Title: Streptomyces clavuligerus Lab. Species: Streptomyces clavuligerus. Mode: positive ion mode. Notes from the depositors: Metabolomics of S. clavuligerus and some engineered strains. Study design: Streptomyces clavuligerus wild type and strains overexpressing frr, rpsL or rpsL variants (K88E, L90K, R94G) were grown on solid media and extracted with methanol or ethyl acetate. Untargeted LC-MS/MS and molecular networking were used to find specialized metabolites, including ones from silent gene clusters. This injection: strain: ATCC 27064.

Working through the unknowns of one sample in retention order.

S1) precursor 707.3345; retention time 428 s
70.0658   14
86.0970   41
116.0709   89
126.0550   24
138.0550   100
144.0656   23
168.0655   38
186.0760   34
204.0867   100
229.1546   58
C30H51N4O15+; most likely C30H50N4O15 as [M+H]+. No structure assigned.
Peak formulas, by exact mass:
229.1546 C11H21N2O3+
204.0867 C8H14NO5+
186.0760 C8H12NO4+
168.0655 C8H10NO3+
144.0656 C6H10NO3+
138.0550 C7H8NO2+
126.0550 C6H8NO2+
116.0709 C5H10NO2+
86.0970 C5H12N+
70.0658 C4H8N+

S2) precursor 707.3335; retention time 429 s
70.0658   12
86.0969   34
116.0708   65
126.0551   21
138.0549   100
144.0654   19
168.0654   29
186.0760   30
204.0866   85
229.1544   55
C30H51N4O15+; most likely C30H50N4O15 as [M+H]+. No structure assigned.
Peak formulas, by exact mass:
229.1544 C11H21N2O3+
204.0866 C8H14NO5+
186.0760 C8H12NO4+
168.0654 C8H10NO3+
144.0654 C6H10NO3+
138.0549 C7H8NO2+
126.0551 C6H8NO2+
116.0708 C5H10NO2+
86.0969 C5H12N+
70.0658 C4H8N+

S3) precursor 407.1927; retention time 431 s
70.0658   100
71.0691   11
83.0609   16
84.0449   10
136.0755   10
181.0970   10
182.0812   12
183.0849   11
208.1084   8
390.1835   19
Tentatively Gln-Pro-Tyr, NC(=O)CCC(N)C(=O)N1CCCC1C(=O)NC(Cc1ccc(O)cc1)C(=O)O or a related isomer (C19H26N4O6, [M+H]+).
Peak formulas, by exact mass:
208.1084 C10H14N3O2+
182.0812 C9H12NO3+
181.0970 C9H13N2O2+
136.0755 C8H10NO+
84.0449 C4H6NO+
83.0609 C4H7N2+
70.0658 C4H8N+
Possible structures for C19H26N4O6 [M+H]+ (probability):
Gln-Pro-Tyr, NC(=O)CCC(N)C(=O)N1CCCC1C(=O)NC(Cc1ccc(O)cc1)C(=O)O 0.20
something else 0.80

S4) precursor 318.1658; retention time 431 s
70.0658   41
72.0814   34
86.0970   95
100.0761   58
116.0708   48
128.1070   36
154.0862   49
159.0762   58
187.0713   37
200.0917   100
Tentative composition C13H24N3O6+.
Peak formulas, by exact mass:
200.0917 C9H14NO4+
187.0713 C7H11N2O4+
159.0762 C6H11N2O3+
154.0862 C8H12NO2+
128.1070 C7H14NO+
116.0708 C5H10NO2+
100.0761 C5H10NO+
86.0970 C5H12N+
72.0814 C4H10N+
70.0658 C4H8N+
Possible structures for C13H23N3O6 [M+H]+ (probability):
Gly-Glu-Leu, CC(C)CC(NC(=O)C(CCC(=O)O)NC(=O)CN)C(=O)O 0.19
Asp-Ala-Ile, CCC(C)C(NC(=O)C(C)NC(=O)C(N)CC(=O)O)C(=O)O 0.08
Gly-Glu-Ile, CCC(C)C(NC(=O)C(CCC(=O)O)NC(=O)CN)C(=O)O 0.06
Ala-Asp-Ile, CCC(C)C(NC(=O)C(CC(=O)O)NC(=O)C(C)N)C(=O)O 0.04
Asp-Ala-Leu, CC(C)CC(NC(=O)C(C)NC(=O)C(N)CC(=O)O)C(=O)O 0.04
something else 0.59

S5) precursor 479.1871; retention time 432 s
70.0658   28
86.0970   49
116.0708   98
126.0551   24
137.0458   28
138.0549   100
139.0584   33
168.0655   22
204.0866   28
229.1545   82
Tentative composition C19H31N2O12+.
Peak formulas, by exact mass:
229.1545 C11H21N2O3+
204.0866 C8H14NO5+
168.0655 C8H10NO3+
138.0549 C7H8NO2+
126.0551 C6H8NO2+
116.0708 C5H10NO2+
86.0970 C5H12N+
70.0658 C4H8N+

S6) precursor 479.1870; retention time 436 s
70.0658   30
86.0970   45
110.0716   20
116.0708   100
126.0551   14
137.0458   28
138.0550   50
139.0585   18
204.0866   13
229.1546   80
Tentative composition C19H31N2O12+.
Peak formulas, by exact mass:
229.1546 C11H21N2O3+
204.0866 C8H14NO5+
138.0550 C7H8NO2+
126.0551 C6H8NO2+
116.0708 C5H10NO2+
86.0970 C5H12N+
70.0658 C4H8N+

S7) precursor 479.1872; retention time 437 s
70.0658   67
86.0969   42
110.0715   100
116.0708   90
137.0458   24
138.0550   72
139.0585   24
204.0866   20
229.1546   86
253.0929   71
C19H31N2O12+; most likely C19H30N2O12 as [M+H]+. No structure assigned.
Peak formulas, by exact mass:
253.0929 C9H17O8+
229.1546 C11H21N2O3+
204.0866 C8H14NO5+
138.0550 C7H8NO2+
116.0708 C5H10NO2+
86.0969 C5H12N+
70.0658 C4H8N+

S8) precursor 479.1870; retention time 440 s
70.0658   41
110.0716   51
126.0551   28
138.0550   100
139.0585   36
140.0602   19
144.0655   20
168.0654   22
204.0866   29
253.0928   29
C19H31N2O12+; most likely C19H30N2O12 as [M+H]+. No structure assigned.
Peak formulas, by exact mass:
253.0928 C9H17O8+
204.0866 C8H14NO5+
168.0654 C8H10NO3+
144.0655 C6H10NO3+
138.0550 C7H8NO2+
126.0551 C6H8NO2+
70.0658 C4H8N+

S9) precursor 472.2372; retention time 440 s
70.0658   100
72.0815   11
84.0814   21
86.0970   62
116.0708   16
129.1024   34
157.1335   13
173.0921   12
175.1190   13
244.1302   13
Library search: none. No confident formula. By mass alone: 173.0921 C7H13N2O3+, 157.1335 C8H17N2O+, 129.1024 C6H13N2O+, 116.0708 C5H10NO2+, 86.0970 C5H12N+, 84.0814 C5H10N+. Commonly read as 86.0970 (leucine or isoleucine immonium), 84.0814 (lysine or pipecolate immonium), though other structures fit.

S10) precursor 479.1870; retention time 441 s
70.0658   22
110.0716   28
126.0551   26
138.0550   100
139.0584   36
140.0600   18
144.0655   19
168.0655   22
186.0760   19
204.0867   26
C19H31N2O12+; most likely C19H30N2O12 as [M+H]+. No structure assigned.
Peak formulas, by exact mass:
204.0867 C8H14NO5+
186.0760 C8H12NO4+
168.0655 C8H10NO3+
144.0655 C6H10NO3+
138.0550 C7H8NO2+
126.0551 C6H8NO2+
70.0658 C4H8N+

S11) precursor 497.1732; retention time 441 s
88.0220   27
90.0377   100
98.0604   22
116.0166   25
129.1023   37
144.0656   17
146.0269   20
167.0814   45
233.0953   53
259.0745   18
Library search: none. Ranked ion formulas (unconfirmed): C26H29N2O6S+, score 0.22; C18H33N4O8S2+, score 0.10. By mass alone: 167.0814 C8H11N2O2+, 144.0656 C6H10NO3+, 129.1023 C6H13N2O+, 98.0604 C5H8NO+.

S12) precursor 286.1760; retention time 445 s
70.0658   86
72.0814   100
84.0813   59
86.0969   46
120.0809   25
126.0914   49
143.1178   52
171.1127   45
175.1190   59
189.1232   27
Tentative composition C13H24N3O4+. Class: Carboxylic acids and derivatives.
Peak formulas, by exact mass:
189.1232 C8H17N2O3+
171.1127 C8H15N2O2+
143.1178 C7H15N2O+
126.0914 C7H12NO+
120.0809 C8H10N+
86.0969 C5H12N+
84.0813 C5H10N+
72.0814 C4H10N+
70.0658 C4H8N+
Possible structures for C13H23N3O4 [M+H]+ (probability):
Pro-Gly-Ile, CCC(C)C(NC(=O)CNC(=O)C1CCCN1)C(=O)O 0.14
something else 0.86

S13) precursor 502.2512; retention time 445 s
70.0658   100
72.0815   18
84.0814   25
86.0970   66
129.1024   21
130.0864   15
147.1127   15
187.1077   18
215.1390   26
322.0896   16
C21H36N5O9+; most likely C21H35N5O9 as [M+H]+. No structure assigned.
Peak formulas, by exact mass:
215.1390 C10H19N2O3+
187.1077 C8H15N2O3+
147.1127 C6H15N2O2+
130.0864 C6H12NO2+
129.1024 C6H13N2O+
86.0970 C5H12N+
84.0814 C5H10N+
72.0815 C4H10N+
70.0658 C4H8N+

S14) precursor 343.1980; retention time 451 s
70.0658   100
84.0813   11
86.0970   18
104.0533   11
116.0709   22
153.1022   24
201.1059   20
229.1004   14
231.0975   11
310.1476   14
C15H27N4O5+; most likely C15H26N4O5 as [M+H]+. No structure assigned. A better scan would help confirm this.
Peak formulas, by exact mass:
231.0975 C9H15N2O5+
153.1022 C8H13N2O+
116.0709 C5H10NO2+
86.0970 C5H12N+
84.0813 C5H10N+
70.0658 C4H8N+

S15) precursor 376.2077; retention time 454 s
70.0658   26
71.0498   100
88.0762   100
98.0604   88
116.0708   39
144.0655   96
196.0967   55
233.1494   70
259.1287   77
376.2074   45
C16H30N3O7+; most likely C16H29N3O7 as [M+H]+. No structure assigned.
Peak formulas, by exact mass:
376.2074 precursor
259.1287 C11H19N2O5+
233.1494 C10H21N2O4+
196.0967 C10H14NO3+
144.0655 C6H10NO3+
116.0708 C5H10NO2+
98.0604 C5H8NO+
88.0762 C4H10NO+
71.0498 C4H7O+
70.0658 C4H8N+

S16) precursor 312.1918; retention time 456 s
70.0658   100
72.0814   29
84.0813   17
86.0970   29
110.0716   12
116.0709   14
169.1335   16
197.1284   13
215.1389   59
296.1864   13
C15H26N3O4+; most likely C15H25N3O4 as [M+H]+. No structure assigned. A better scan would help confirm this.
Peak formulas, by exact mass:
215.1389 C10H19N2O3+
197.1284 C10H17N2O2+
169.1335 C9H17N2O+
116.0709 C5H10NO2+
110.0716 C5H8N3+
86.0970 C5H12N+
84.0813 C5H10N+
72.0814 C4H10N+
70.0658 C4H8N+

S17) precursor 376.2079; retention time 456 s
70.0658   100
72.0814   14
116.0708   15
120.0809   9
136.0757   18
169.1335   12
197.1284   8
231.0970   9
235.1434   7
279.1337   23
C16H30N3O7+; most likely C16H29N3O7 as [M+H]+. No structure assigned. A better scan would help confirm this.
Peak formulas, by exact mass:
279.1337 C14H19N2O4+
235.1434 C13H19N2O2+
231.0970 C9H15N2O5+
197.1284 C10H17N2O2+
169.1335 C9H17N2O+
136.0757 C8H10NO+
120.0809 C8H10N+
116.0708 C5H10NO2+
72.0814 C4H10N+
70.0658 C4H8N+

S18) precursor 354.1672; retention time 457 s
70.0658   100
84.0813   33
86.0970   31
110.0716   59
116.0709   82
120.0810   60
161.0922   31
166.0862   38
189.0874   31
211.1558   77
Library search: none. No confident formula. By mass alone: 161.0922 C6H13N2O3+, 120.0810 C8H10N+, 116.0709 C5H10NO2+, 110.0716 C5H8N3+, 86.0970 C5H12N+, 84.0813 C5H10N+. Commonly read as 120.0810 (phenylalanine immonium), 110.0716 (histidine immonium), 86.0970 (leucine or isoleucine immonium), though other structures fit.

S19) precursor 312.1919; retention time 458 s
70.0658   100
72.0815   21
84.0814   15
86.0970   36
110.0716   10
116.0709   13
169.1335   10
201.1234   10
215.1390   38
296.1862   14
C15H26N3O4+; most likely C15H25N3O4 as [M+H]+. No structure assigned.
Peak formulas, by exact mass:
215.1390 C10H19N2O3+
201.1234 C9H17N2O3+
169.1335 C9H17N2O+
116.0709 C5H10NO2+
110.0716 C5H8N3+
86.0970 C5H12N+
84.0814 C5H10N+
72.0815 C4H10N+
70.0658 C4H8N+
Possible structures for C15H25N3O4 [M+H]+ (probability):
Val-pro-pro, CC(C)C(N)C(=O)N1CCCC1C(=O)N1CCCC1C(=O)O 0.08
Pro-Val-Pro, CC(C)C(NC(=O)C1CCCN1)C(=O)N1CCCC1C(=O)O 0.05
Pro-Pro-Val, CC(C)C(NC(=O)C1CCCN1C(=O)C1CCCN1)C(=O)O 0.03
something else 0.84

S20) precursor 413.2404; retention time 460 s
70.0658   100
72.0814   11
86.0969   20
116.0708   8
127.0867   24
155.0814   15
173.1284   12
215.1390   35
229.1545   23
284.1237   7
C19H33N4O6+; most likely C19H32N4O6 as [M+H]+. No structure assigned.
Peak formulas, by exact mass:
284.1237 C12H18N3O5+
229.1545 C11H21N2O3+
215.1390 C10H19N2O3+
173.1284 C8H17N2O2+
155.0814 C7H11N2O2+
127.0867 C6H11N2O+
116.0708 C5H10NO2+
86.0969 C5H12N+
72.0814 C4H10N+
70.0658 C4H8N+

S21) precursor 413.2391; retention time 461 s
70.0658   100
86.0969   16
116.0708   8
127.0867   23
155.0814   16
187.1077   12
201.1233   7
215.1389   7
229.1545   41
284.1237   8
C19H33N4O6+; most likely C19H32N4O6 as [M+H]+. No structure assigned.
Peak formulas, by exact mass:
284.1237 C12H18N3O5+
229.1545 C11H21N2O3+
215.1389 C10H19N2O3+
201.1233 C9H17N2O3+
187.1077 C8H15N2O3+
155.0814 C7H11N2O2+
127.0867 C6H11N2O+
116.0708 C5H10NO2+
86.0969 C5H12N+
70.0658 C4H8N+

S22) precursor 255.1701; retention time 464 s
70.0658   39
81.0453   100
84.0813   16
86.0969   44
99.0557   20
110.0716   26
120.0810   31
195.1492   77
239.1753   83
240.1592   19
Tentative composition C13H23N2O3+. This ion alone may not settle the call.
Peak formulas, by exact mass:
195.1492 C11H19N2O+
120.0810 C8H10N+
99.0557 C4H7N2O+
86.0969 C5H12N+
84.0813 C5H10N+
81.0453 C4H5N2+
70.0658 C4H8N+

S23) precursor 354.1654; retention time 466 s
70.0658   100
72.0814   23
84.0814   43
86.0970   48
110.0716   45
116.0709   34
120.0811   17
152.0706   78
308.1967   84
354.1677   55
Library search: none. No confident formula. By mass alone: 152.0706 C8H10NO2+, 120.0811 C8H10N+, 116.0709 C5H10NO2+, 110.0716 C5H8N3+, 86.0970 C5H12N+, 84.0814 C5H10N+. Commonly read as 120.0811 (phenylalanine immonium), 110.0716 (histidine immonium), 86.0970 (leucine or isoleucine immonium), though other structures fit.

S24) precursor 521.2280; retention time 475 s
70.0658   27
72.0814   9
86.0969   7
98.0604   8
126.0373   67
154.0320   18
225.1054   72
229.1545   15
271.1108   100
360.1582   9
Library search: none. Ranked ion formulas (unconfirmed): C21H37N4O9S+, score 0.09. By mass alone: 98.0604 C5H8NO+, 86.0969 C5H12N+.

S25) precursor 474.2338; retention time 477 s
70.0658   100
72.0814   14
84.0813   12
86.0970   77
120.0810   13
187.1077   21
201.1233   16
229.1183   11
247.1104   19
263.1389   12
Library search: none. No confident formula. By mass alone: 120.0810 C8H10N+, 86.0970 C5H12N+, 84.0813 C5H10N+. Commonly read as 86.0970 (leucine or isoleucine immonium), though other structures fit.

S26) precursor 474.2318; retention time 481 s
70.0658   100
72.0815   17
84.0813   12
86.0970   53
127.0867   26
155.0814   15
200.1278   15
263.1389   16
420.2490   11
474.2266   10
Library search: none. No confident formula. By mass alone: 155.0814 C7H11N2O2+, 127.0867 C6H11N2O+, 86.0970 C5H12N+, 84.0813 C5H10N+. Commonly read as 86.0970 (leucine or isoleucine immonium), though other structures fit.

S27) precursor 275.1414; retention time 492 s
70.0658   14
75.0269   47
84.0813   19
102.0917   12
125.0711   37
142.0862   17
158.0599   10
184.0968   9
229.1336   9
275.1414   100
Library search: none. Ranked ion formulas (unconfirmed): C12H23N2O3S+, score 0.51. The first would be C12H22N2O3S as [M+H]+. If C12H23N2O3S+: fragments: 184.0968 C9H14NO3+, 142.0862 C7H12NO2+, 125.0711 C6H9N2O+, 102.0917 C5H12NO+, 84.0813 C5H10N+, 75.0269 C3H7S+, 70.0658 C4H8N+.

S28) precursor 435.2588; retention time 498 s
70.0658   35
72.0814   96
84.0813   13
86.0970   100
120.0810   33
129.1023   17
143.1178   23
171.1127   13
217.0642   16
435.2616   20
C22H35N4O5+; most likely C22H34N4O5 as [M+H]+. No structure assigned. A better scan would help confirm this.
Peak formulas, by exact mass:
435.2616 precursor
217.0642 C16H9O+
171.1127 C8H15N2O2+
143.1178 C7H15N2O+
129.1023 C6H13N2O+
120.0810 C8H10N+
86.0970 C5H12N+
84.0813 C5H10N+
72.0814 C4H10N+
70.0658 C4H8N+

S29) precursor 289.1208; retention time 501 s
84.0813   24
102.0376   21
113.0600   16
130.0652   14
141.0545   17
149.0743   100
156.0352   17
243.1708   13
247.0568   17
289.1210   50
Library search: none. Ranked ion formulas (unconfirmed): C12H21N2O4S+, score 0.73. The first would be C12H20N2O4S as [M+H]+. If C12H21N2O4S+: fragments: 149.0743 C5H13N2OS+, 141.0545 C7H9O3+, 130.0652 C9H8N+, 113.0600 C6H9O2+, 102.0376 C4H8NS+, 84.0813 C5H10N+.

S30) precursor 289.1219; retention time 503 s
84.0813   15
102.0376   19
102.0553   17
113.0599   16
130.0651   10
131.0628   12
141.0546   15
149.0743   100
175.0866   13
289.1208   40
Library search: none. Ranked ion formulas (unconfirmed): C12H21N2O4S+, score 0.86. The first would be C12H20N2O4S as [M+H]+. If C12H21N2O4S+: fragments: 175.0866 C10H11N2O+, 149.0743 C5H13N2OS+, 141.0546 C7H9O3+, 130.0651 C9H8N+, 113.0599 C6H9O2+, 102.0553 C4H8NO2+, 102.0376 C4H8NS+, 84.0813 C5H10N+.
